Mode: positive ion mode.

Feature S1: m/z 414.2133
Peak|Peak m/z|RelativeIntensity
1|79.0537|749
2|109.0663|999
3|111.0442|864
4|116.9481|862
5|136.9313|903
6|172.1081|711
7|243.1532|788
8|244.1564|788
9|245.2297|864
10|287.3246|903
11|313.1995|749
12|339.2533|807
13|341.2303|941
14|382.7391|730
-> Tentative composition C21H33KN3O3+. This ion alone may not settle the call. Retention time: 476 s. CE 15.

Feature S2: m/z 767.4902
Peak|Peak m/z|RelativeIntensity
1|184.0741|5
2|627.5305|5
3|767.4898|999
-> Reads as multiply charged ion. This ion alone may not settle the call. (p = 0.90) The spectrum may be mixed. Retention time: 544 s. CE 15.

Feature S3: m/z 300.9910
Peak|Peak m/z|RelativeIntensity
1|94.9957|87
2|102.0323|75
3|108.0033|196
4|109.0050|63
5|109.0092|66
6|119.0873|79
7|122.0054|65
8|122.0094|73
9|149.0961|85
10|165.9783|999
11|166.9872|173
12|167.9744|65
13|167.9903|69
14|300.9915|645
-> C14H9N2S3+; most likely C14H8N2S3 as [M+H]+. No structure assigned. (p = 0.76). Retention time: 550 s. CE 15.
Chance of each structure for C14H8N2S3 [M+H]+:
2-(1,3-benzothiazol-2-ylsulfanyl)-1,3-benzothiazole, c1ccc2sc(Sc3nc4ccccc4s3)nc2c1: 14%
none of these: 86%
Annotated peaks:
94.9957 = C5H3S+
108.0033 = C6H4S+•
122.0054 = C6H4NS+ (C8H5NS2 lost)
165.9783 = C7H4NS2+ (C7H5NS lost)
166.9872 = C7H5NS2+•
300.9915 = C14H9N2S3+ precursor

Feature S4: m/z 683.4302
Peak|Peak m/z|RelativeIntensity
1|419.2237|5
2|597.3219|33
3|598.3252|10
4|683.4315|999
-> Tentative composition C35H64NaO11+. This ion alone may not settle the call. Retention time: 553 s. CE 15.

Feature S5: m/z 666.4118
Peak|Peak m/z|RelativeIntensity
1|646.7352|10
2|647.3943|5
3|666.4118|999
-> Reads as multiply charged ion. This ion alone may not settle the call. (p = 0.90) The spectrum may be mixed. Retention time: 498 s. CE 15.

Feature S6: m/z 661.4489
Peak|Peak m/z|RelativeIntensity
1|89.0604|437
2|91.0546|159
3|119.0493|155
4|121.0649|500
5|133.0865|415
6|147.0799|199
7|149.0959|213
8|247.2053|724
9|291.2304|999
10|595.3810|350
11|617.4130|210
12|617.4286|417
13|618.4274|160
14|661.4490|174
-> Tentative composition C35H65O11+. (p = 0.74). Retention time: 558 s. CE 15.
Annotated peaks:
89.0604 = C4H9O2+
91.0546 = C7H7+
119.0493 = C8H7O+
121.0649 = C8H9O+
133.0865 = C6H13O3+
147.0799 = C10H11O+
149.0959 = C10H13O+
247.2053 = C17H27O+
617.4286 = C33H61O10+ (C2H4O lost)
661.4490 = C35H65O11+ precursor

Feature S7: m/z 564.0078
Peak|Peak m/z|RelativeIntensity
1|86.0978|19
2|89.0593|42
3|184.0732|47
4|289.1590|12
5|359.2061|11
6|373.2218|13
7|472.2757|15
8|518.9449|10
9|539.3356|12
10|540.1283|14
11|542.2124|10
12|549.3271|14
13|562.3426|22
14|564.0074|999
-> No annotation. The spectrum may be mixed. Retention time: 506 s. CE 15.

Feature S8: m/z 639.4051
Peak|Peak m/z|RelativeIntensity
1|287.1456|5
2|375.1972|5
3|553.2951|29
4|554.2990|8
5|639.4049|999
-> Tentative composition C33H60NaO10+. This scan alone may not settle the call. Retention time: 555 s. CE 15.

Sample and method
Mass spectrometer: Waters SYNAPT G2-S
